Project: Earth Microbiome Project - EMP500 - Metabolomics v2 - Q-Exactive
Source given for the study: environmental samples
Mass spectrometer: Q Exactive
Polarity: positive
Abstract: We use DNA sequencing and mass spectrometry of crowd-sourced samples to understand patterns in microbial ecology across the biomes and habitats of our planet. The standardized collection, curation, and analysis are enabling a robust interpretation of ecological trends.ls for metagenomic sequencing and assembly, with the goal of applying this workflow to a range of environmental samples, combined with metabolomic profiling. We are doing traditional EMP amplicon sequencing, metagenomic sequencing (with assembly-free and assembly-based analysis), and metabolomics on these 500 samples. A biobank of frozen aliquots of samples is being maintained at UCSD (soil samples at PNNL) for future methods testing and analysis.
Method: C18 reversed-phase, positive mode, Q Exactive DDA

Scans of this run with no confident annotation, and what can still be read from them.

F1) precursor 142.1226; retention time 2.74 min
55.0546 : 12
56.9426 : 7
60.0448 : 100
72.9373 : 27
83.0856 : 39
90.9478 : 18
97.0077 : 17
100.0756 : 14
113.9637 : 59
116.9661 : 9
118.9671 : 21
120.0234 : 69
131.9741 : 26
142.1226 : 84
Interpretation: Ion C8H16NO+, likely [M+H]+ of C8H15NO; structure open.

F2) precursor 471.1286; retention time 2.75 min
111.0076 : 3
123.0440 : 100 = C7H7O2+
127.0389 : 6 = C6H7O3+
139.0388 : 12 = C7H7O3+
147.0439 : 9 = C9H7O2+
151.0389 : 77 = C8H7O3+
161.0596 : 2
163.0754 : 4 = C10H11O2+
165.0546 : 8 = C9H9O3+
169.0493 : 10 = C8H9O4+
189.0544 : 8 = C11H9O3+
273.0756 : 33 = C15H13O5+
299.0558 : 2
313.0707 : 5 = C17H13O6+
Interpretation: Ion formula probably C24H23O10+. Estimated probability 0.82.

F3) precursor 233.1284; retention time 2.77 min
60.0448 : 4
118.0652 : 3
129.0696 : 7 = C10H9+
130.0650 : 97 = C9H8N+
132.0804 : 5 = C9H10N+
156.0807 : 100 = C11H10N+ (C2H7NO2 lost)
172.0756 : 2
173.1076 : 3
174.0912 : 41 = C11H12NO+ (C2H5NO lost)
191.1178 : 3
215.1180 : 8 = C13H15N2O+ (H2O lost)
233.1289 : 6 = C13H17N2O2+ (precursor)
Interpretation: [M+H]+ of C13H16N2O2; best candidate, uncertain: N-acetyl-l-tryptophanol, CC(=O)NC(CO)Cc1c[nH]c2ccccc12. Estimated probability 0.62.
Structure candidates for C13H16N2O2 [M+H]+, most likely first: N-acetyl-l-tryptophanol, CC(=O)NC(CO)Cc1c[nH]c2ccccc12, p=0.62; none of these, p=0.38

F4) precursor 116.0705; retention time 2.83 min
56.9652 : 26
57.9351 : 5
70.0290 : 14 = C3H4NO+ (C2H6O lost)
70.0654 : 70 = C4H8N+ (CH2O2 lost)
72.9375 : 5
74.0602 : 52 = C3H8NO+ (C2H2O lost)
74.0967 : 5
74.9378 : 27
88.0393 : 100 = C3H6NO2+ (C2H4 lost)
92.9481 : 13
97.0072 : 4
98.0965 : 7
110.9584 : 4
116.0704 : 51 = C5H10NO2+ (precursor)
Interpretation: Ion C5H10NO2+, likely [M+H]+ of C5H9NO2; structure open. Estimated probability 0.73.

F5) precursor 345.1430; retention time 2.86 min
71.0825 : 4
72.0811 : 4 = C4H10N+
102.0911 : 4 = C5H12NO+
204.0634 : 31 = C9H11NNaO3+
206.0425 : 4 = C8H9NNaO4+
345.1424 : 100 = C16H22N2NaO5+ (precursor)
Interpretation: Ion formula probably C16H22N2NaO5+. A better scan would help confirm this. Estimated probability 0.65.

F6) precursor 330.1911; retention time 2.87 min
55.0183 : 14 = C3H3O+
86.0962 : 11 = C5H12N+
100.0756 : 100 = C5H10NO+
113.0596 : 43 = C6H9O2+
118.0855 : 4 = C5H12NO2+
160.0968 : 47 = C7H14NO3+
234.7456 : 5
300.2478 : 4
312.0948 : 6
322.8387 : 5
330.1918 : 69 = C16H28NO6+ (precursor)
Interpretation: Ion formula probably C16H28NO6+. Estimated probability 0.54.

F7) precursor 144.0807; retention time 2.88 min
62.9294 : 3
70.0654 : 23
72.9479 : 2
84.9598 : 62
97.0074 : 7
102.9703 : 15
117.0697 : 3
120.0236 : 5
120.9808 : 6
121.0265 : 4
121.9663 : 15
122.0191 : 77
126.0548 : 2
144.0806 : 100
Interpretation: Ion formula probably C10H10N+. May be an in-source fragment. Some main peaks are unassigned, so the spectrum may be mixed.

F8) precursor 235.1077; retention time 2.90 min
145.0759 : 2
147.0916 : 13 = C9H11N2+ (C3H4O3 lost)
161.1071 : 4 = C10H13N2+ (C2H2O3 lost)
173.0707 : 4 = C10H9N2O+ (C2H6O2 lost)
189.1021 : 15 = C11H13N2O+ (CH2O2 lost)
191.0813 : 60 = C10H11N2O2+ (C2H4O lost)
217.0971 : 81 = C12H13N2O2+ (H2O lost)
235.1076 : 100 = C12H15N2O3+ (precursor)
Interpretation: [M+H]+ of C12H14N2O3; best candidate, uncertain: 4-(2-hydroxyethyl)-6,7-dimethyl-1H-quinoxaline-2,3-dione, Cc1cc2[nH]c(=O)c(=O)n(CCO)c2cc1C. Estimated probability 0.56.
Structure candidates for C12H14N2O3 [M+H]+, most likely first: 4-(2-hydroxyethyl)-6,7-dimethyl-1H-quinoxaline-2,3-dione, Cc1cc2[nH]c(=O)c(=O)n(CCO)c2cc1C, p=0.56; none of these, p=0.44
